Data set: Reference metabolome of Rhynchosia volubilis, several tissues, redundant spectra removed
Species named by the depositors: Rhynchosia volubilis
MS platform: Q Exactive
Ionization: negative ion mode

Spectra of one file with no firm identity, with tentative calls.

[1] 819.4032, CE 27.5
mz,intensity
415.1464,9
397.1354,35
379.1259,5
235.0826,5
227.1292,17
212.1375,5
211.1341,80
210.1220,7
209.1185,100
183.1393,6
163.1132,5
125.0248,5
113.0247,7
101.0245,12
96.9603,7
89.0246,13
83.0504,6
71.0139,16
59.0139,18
Fragments with one fitting formula: 163.1132 C11H15O-, 125.0248 C6H5O3-, 113.0247 C5H5O3-, 101.0245 C4H5O3-, 89.0246 C3H5O3-, 83.0504 C5H7O-, 71.0139 C3H3O2-, 59.0139 C2H3O2-. No confident formula. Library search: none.

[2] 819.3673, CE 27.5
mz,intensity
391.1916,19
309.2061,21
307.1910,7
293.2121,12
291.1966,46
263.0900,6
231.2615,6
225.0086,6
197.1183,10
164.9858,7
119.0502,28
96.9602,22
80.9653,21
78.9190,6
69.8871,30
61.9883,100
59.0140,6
Fragments with one fitting formula: 119.0502 C8H7O-, 59.0140 C2H3O2-. No confident formula. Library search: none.

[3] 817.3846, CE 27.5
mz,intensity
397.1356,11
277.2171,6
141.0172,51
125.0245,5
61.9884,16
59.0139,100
Fragments with one fitting formula: 125.0245 C6H5O3-, 59.0139 C2H3O2-. No confident formula. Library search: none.

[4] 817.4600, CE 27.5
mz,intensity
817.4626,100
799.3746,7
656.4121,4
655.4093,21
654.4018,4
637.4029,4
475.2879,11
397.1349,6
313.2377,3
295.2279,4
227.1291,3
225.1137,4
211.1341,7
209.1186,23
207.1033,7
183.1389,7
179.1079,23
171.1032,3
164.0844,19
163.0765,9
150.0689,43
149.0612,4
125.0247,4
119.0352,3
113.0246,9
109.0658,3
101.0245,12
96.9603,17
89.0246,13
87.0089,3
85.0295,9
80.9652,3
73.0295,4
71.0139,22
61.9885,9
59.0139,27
Fragments with one fitting formula: 171.1032 C9H15O3-, 125.0247 C6H5O3-, 119.0352 C4H7O4-, 113.0246 C5H5O3-, 109.0658 C7H9O-, 101.0245 C4H5O3-, 89.0246 C3H5O3-, 87.0089 C3H3O3-, 85.0295 C4H5O2-, 73.0295 C3H5O2-, 71.0139 C3H3O2-, 59.0139 C2H3O2-. No confident formula. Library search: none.

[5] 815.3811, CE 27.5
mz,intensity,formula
408.1893,16,
407.1866,100,C25H27O5-
379.1919,35,C24H27O4-
287.1290,5,C17H19O4-
245.1547,13,C16H21O2-
209.1185,4,C12H17O3-
203.0714,15,C12H11O3-
122.0376,5,
119.0505,19,C8H7O-
80.9651,17,
61.9884,46,
Best ion formula, uncertain: C50H55O10-. (p = 0.51)

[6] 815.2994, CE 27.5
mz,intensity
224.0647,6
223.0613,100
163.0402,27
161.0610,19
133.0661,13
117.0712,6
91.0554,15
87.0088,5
Fragments with one fitting formula: 117.0712 C9H9-, 91.0554 C7H7-. No confident formula. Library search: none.

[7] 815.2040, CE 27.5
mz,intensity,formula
610.1255,11,
609.1266,47,C30H25O14-
483.0953,14,C24H19O11-
442.0849,9,
441.0829,60,C22H17O10-
424.0770,9,
423.0726,67,C22H15O9-
315.0513,4,C16H11O7-
305.0668,42,C15H13O7-
303.0499,10,
297.0406,5,C16H9O6-
283.0250,11,
273.0411,7,C14H9O6-
255.0301,10,
221.0468,4,C11H9O5-
219.0664,6,C12H11O4-
206.0753,5,
205.0718,100,C8H13O6-
179.0355,10,C9H7O4-
178.0237,4,
177.0195,63,C9H5O4-
175.0401,5,C10H7O3-
167.0357,9,C8H7O4-
165.0192,9,C8H5O4-
149.0246,4,C8H5O3-
143.0715,29,C7H11O3-
139.0404,10,C7H7O3-
137.0244,20,C7H5O3-
129.0559,43,C6H9O3-
125.0246,84,C6H5O3-
115.0767,81,C6H11O2-
113.0610,4,C6H9O2-
109.0300,9,C6H5O2-
99.0817,11,C6H11O-
72.9932,25,C2HO3-
57.0345,6,C3H5O-
Best ion formula, uncertain: C38H39O20-. (p = 0.86)

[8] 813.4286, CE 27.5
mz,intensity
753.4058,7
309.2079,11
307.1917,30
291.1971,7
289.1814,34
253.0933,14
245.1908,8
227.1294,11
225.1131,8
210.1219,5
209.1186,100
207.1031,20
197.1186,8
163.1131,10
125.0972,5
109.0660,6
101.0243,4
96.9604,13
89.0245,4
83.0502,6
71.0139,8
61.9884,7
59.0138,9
Fragments with one fitting formula: 163.1131 C11H15O-, 125.0972 C8H13O-, 109.0660 C7H9O-, 83.0502 C5H7O-, 71.0139 C3H3O2-, 59.0138 C2H3O2-. No confident formula. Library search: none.

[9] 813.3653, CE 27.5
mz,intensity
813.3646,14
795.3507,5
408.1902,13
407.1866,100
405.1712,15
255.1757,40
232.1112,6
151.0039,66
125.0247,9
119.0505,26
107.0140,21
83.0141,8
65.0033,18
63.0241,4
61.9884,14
Fragments with one fitting formula: 125.0247 C6H5O3-, 83.0141 C4H3O2-. No confident formula. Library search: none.

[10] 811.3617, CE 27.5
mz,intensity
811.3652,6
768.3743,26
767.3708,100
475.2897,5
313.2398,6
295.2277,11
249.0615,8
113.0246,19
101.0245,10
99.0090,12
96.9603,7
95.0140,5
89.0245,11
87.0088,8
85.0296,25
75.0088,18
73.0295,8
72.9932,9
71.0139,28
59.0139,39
Losses from the precursor: CO2 to 767.3708. Fragments with one fitting formula: 113.0246 C5H5O3-, 101.0245 C4H5O3-, 99.0090 C4H3O3-, 95.0140 C5H3O2-, 89.0245 C3H5O3-, 87.0088 C3H3O3-, 85.0296 C4H5O2-, 75.0088 C2H3O3-, 73.0295 C3H5O2-, 72.9932 C2HO3-, 71.0139 C3H3O2-, 59.0139 C2H3O2-. No confident formula. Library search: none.

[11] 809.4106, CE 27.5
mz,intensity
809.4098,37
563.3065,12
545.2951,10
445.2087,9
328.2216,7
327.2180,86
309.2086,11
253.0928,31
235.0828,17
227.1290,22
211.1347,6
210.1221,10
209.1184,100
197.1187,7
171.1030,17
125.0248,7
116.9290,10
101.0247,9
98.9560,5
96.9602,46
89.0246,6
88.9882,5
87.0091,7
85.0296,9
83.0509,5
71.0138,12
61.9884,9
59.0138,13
Fragments with one fitting formula: 171.1030 C9H15O3-, 125.0248 C6H5O3-, 101.0247 C4H5O3-, 89.0246 C3H5O3-, 87.0091 C3H3O3-, 85.0296 C4H5O2-, 71.0138 C3H3O2-, 59.0138 C2H3O2-. No confident formula. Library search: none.

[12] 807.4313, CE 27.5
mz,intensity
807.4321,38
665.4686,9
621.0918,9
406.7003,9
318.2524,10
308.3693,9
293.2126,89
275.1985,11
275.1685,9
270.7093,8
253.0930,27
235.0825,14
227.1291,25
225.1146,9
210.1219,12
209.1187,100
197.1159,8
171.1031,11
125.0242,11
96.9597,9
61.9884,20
Fragments with one fitting formula: 171.1031 C9H15O3-, 125.0242 C6H5O3-. No confident formula. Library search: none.

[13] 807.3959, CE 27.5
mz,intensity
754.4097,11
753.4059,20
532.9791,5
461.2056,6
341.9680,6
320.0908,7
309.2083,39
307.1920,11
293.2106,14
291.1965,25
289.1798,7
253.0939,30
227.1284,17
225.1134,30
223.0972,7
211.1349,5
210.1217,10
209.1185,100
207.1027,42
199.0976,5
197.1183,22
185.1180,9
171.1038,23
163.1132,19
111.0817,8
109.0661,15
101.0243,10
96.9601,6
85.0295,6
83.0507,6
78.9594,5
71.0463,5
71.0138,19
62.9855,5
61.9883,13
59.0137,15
Fragments with one fitting formula: 163.1132 C11H15O-, 111.0817 C7H11O-, 109.0661 C7H9O-, 101.0243 C4H5O3-, 85.0295 C4H5O2-, 83.0507 C5H7O-, 71.0138 C3H3O2-, 59.0137 C2H3O2-. No confident formula. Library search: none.

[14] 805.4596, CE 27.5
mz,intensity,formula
761.3633,8,
445.2083,4,C21H33O10-
397.1353,5,C15H25O12-
341.2333,21,C19H33O5-
327.2179,46,C18H31O5-
309.2073,5,C18H29O4-
253.0930,25,C9H17O8-
235.0819,9,C9H15O7-
229.1441,5,C12H21O4-
227.1290,19,C12H19O4-
225.1132,7,C12H17O4-
211.1343,9,C12H19O3-
210.1215,6,
209.1185,100,C12H17O3-
207.1020,5,
201.1134,15,C10H17O4-
197.1185,14,C11H17O3-
171.1028,22,C9H15O3-
169.1237,6,C10H17O2-
163.1132,4,C11H15O-
113.0247,6,C5H5O3-
101.0248,12,C4H5O3-
98.9563,8,
97.0662,4,C6H9O-
96.9603,84,
89.0245,9,C3H5O3-
85.0298,8,C4H5O2-
83.0505,7,C5H7O-
71.0139,19,C3H3O2-
61.9885,9,
59.0139,17,C2H3O2-
Best ion formula, uncertain: C40H69O16-. (p = 0.63)

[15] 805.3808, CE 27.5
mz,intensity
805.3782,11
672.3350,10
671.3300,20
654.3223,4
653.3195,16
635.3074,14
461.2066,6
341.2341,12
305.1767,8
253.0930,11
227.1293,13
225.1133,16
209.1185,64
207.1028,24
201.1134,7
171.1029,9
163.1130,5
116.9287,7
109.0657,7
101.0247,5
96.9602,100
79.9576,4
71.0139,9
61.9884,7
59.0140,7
Fragments with one fitting formula: 171.1029 C9H15O3-, 163.1130 C11H15O-, 109.0657 C7H9O-, 101.0247 C4H5O3-, 71.0139 C3H3O2-, 59.0140 C2H3O2-. No confident formula. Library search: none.
